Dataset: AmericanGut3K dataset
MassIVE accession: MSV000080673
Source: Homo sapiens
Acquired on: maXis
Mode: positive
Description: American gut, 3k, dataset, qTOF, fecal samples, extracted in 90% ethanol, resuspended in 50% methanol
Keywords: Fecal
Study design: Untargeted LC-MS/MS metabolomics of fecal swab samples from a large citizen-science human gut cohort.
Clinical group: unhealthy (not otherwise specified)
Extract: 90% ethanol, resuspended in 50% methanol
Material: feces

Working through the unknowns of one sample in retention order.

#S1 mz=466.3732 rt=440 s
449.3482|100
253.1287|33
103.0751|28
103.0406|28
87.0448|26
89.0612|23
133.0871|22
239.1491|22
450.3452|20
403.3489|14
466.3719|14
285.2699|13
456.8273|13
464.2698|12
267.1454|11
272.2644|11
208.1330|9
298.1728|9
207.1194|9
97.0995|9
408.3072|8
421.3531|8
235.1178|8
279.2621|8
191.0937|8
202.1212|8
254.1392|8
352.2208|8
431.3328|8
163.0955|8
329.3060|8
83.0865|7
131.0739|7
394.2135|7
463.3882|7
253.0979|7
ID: Best ion formula, uncertain: C24H52NO7+. A better scan would help confirm this. (p = 0.72).
Possible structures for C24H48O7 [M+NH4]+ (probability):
  CCCCCCCCCCCCCCOCCOCCOCCOCCOCC(=O)O, p=0.25
  CCCCCCCCCCCCCCOC(OCCOCCOCCOCC)C(=O)O, p=0.04
  not listed, p=0.71
Peak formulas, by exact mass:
  83.0865 C6H11+
  87.0448 C4H7O2+
  103.0751 C5H11O2+
  208.1330 C12H18NO2+
  235.1178 C10H19O6+
  239.1491 C10H23O6+
  253.1287 C10H21O7+
  329.3060 C20H41O3+
  421.3531 C23H49O6+ (CH3NO lost)
  449.3482 C24H49O7+ (NH3 lost)
  466.3719 precursor

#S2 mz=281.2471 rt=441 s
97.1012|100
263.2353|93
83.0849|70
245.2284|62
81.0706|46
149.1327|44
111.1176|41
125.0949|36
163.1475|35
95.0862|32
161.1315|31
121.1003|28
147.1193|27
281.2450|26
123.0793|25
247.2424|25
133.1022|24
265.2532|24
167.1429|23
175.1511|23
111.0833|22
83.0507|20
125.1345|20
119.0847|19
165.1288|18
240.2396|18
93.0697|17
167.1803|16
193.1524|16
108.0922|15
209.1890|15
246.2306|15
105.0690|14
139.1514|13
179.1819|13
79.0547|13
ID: Ion formula C18H33O2+; adduct and structure open.

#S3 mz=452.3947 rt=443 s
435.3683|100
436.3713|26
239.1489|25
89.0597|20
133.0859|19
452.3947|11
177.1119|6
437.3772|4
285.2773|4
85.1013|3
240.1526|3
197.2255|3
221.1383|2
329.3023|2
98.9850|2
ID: [M+NH4]+ of C24H50O6; a weak lead is CCCCCCCCCCCCCCOCCOCCOCCOCCOCCO or something close to it. Class: Organooxygen compounds. (p = 0.66).
Possible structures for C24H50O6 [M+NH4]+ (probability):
  CCCCCCCCCCCCCCOCCOCCOCCOCCOCCO, p=0.66
  not listed, p=0.34
Peak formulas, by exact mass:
  239.1489 C10H23O6+
  435.3683 C24H51O6+ (NH3 lost)
  452.3947 precursor

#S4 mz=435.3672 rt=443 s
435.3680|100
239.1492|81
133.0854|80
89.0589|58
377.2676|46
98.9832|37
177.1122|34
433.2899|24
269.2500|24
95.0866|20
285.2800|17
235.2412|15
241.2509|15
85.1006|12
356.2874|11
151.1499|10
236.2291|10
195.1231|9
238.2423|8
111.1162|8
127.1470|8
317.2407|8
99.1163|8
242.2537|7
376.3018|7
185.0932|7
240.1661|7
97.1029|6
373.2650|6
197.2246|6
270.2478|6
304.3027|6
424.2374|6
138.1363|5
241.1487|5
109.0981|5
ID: Likely formula C24H50O6 ([M+H]+, ion C24H51O6+). A better scan would help confirm this. (p = 0.74).
Possible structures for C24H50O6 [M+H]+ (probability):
  CCCCCCCCCCCCCCOCCOCCOCCOCCOCCO, p=0.27
  CCCCCCCCOCCOCCOCCOCCOCCOCCCCCC, p=0.15
  CCCCCCCOCCOCCOCCOCCOCCOCCCCCCC, p=0.05
  CCCCCCCCCCOCCOCCOCCOCCOCCOCCCC, p=0.05
  not listed, p=0.48
Peak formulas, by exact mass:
  85.1006 C6H13+
  95.0866 C7H11+
  99.1163 C7H15+
  111.1162 C8H15+
  195.1231 C8H19O5+
  235.2412 C17H31+
  239.1492 C10H23O6+
  285.2800 C18H37O2+
  435.3680 precursor

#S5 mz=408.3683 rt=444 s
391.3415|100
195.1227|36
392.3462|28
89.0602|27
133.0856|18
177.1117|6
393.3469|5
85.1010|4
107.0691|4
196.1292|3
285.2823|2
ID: [M+NH4]+ of C22H46O5; a weak lead is 2-[2-[2-(2-tetradecoxyethoxy)ethoxy]ethoxy]ethanol, CCCCCCCCCCCCCCOCCOCCOCCOCCO or something close to it. Class: Organooxygen compounds. (p = 0.62).
Possible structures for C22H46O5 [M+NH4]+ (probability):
  2-[2-[2-(2-tetradecoxyethoxy)ethoxy]ethoxy]ethanol, CCCCCCCCCCCCCCOCCOCCOCCOCCO, p=0.62
  not listed, p=0.38
Peak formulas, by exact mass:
  85.1010 C6H13+
  195.1227 C8H19O5+
  391.3415 C22H47O5+ (NH3 lost)

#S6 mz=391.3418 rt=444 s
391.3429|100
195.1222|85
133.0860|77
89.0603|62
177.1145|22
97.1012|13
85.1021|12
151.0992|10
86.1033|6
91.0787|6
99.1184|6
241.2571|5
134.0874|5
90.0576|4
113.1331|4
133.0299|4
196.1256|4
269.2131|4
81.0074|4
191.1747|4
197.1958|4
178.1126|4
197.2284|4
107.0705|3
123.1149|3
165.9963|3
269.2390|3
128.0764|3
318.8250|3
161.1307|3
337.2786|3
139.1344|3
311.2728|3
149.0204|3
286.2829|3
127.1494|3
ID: Likely formula C22H46O5 ([M+H]+, ion C22H47O5+). A better scan would help confirm this. (p = 0.74).
Possible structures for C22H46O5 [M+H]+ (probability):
  2-[2-[2-(2-tetradecoxyethoxy)ethoxy]ethoxy]ethanol, CCCCCCCCCCCCCCOCCOCCOCCOCCO, p=0.33
  2-[2-[2-(2-tetradecan-6-yloxyethoxy)ethoxy]ethoxy]ethanol, CCCCCCCCC(CCCCC)OCCOCCOCCOCCO, p=0.04
  not listed, p=0.63
Peak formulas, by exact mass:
  85.1021 C6H13+
  97.1012 C7H13+
  113.1331 C8H17+
  195.1222 C8H19O5+
  391.3429 precursor

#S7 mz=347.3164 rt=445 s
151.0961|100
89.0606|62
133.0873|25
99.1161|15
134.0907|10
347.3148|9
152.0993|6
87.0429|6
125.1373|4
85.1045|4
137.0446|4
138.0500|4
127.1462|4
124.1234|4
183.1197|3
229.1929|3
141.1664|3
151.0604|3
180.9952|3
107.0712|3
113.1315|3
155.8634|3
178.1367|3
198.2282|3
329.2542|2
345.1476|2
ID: [M+H]+ of C20H42O4; a weak lead is 2-[2-(2-tetradecoxyethoxy)ethoxy]ethanol, CCCCCCCCCCCCCCOCCOCCOCCO or something close to it. Class: Organooxygen compounds. A better scan would help confirm this. (p = 0.57).
Possible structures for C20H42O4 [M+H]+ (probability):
  2-[2-(2-tetradecoxyethoxy)ethoxy]ethanol, CCCCCCCCCCCCCCOCCOCCOCCO, p=0.57
  not listed, p=0.43
Peak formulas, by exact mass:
  99.1161 C7H15+
  151.0961 C6H15O4+
  347.3148 precursor

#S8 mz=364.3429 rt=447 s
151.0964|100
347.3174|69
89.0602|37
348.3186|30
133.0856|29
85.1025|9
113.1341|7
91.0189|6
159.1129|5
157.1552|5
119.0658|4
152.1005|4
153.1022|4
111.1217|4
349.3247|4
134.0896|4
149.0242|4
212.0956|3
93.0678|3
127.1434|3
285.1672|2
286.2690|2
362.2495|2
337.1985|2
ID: Best ion formula, uncertain: C20H46NO4+. This ion alone may not settle the call. (p = 0.51).
Peak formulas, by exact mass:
  151.0964 C6H15O4+
  347.3174 C20H43O4+ (NH3 lost)

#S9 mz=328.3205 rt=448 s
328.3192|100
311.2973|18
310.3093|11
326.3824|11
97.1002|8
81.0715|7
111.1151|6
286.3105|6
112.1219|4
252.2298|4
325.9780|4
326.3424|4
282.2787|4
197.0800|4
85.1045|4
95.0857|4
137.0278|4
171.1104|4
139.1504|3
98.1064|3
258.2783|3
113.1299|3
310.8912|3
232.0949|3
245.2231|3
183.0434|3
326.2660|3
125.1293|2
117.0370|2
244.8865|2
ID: Mass differences fit H2O to 310.3093, C2H2O to 286.3105, C2H6O to 282.2787. By mass alone: 95.0857 C7H11+.

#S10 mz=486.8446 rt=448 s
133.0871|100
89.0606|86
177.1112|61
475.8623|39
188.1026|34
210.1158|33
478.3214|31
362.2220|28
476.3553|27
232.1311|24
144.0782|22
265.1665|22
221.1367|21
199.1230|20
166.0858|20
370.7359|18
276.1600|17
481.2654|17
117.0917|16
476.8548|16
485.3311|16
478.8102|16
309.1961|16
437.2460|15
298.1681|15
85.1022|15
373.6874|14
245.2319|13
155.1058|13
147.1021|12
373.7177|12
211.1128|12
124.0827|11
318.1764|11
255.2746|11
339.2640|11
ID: By mass alone: 147.1021 C7H15O3+, 117.0917 C6H13O2+.

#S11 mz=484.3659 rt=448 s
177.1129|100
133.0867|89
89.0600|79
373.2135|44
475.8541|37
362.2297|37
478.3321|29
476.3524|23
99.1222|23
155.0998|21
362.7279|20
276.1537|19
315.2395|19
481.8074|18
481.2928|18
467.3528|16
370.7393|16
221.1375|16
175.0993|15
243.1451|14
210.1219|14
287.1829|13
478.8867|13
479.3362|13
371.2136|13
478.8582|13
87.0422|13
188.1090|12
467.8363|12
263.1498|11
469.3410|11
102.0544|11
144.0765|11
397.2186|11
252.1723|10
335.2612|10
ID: Best ion formula, uncertain: C27H50NO6+. A better scan would help confirm this. Much of the strong signal is not assigned to this ion.

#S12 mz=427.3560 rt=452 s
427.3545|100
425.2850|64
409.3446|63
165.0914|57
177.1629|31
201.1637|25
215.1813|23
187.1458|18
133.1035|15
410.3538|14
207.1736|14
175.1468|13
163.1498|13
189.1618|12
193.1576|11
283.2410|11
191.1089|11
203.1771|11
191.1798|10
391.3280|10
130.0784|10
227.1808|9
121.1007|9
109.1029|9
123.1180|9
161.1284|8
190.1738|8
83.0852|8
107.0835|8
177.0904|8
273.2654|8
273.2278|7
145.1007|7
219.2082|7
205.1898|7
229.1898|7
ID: Mass differences fit H2O to 409.3446. By mass alone: 145.1007 C11H13+, 121.1007 C9H13+, 83.0852 C6H11+.

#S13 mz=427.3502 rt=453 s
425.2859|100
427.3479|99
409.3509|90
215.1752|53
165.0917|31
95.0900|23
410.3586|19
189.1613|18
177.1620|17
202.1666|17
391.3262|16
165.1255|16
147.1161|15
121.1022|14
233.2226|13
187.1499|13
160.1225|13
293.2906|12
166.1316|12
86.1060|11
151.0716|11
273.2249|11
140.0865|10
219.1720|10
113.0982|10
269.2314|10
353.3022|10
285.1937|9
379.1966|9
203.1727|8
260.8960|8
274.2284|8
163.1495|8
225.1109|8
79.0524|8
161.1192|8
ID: By mass alone: 165.0917 C10H13O2+.

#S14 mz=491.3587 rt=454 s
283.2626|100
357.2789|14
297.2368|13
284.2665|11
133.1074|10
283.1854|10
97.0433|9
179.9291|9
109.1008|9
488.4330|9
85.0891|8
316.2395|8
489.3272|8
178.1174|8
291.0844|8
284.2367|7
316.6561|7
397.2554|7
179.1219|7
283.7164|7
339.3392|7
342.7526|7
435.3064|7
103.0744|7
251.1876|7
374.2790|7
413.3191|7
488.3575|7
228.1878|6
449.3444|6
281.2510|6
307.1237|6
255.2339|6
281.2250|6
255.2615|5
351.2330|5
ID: Best ion formula, uncertain: C26H51O8+. A better scan would help confirm this. (p = 0.89).
Possible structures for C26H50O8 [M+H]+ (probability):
  CCCCCCCCCCCCCCCC(=O)OCCOCCOCCOCCOCC(=O)O, p=0.11
  not listed, p=0.89
Peak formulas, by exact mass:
  109.1008 C8H13+
  283.2626 C18H35O2+
  357.2789 C24H37O2+

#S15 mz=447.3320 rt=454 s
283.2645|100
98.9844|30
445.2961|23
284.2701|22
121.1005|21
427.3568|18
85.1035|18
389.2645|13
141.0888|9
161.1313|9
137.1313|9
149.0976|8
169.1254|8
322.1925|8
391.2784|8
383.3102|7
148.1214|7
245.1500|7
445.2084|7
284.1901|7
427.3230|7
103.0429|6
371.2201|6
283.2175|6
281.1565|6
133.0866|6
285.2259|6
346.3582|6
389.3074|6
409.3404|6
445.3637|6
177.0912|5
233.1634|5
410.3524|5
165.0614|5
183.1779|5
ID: Best ion formula, uncertain: C24H47O7+.
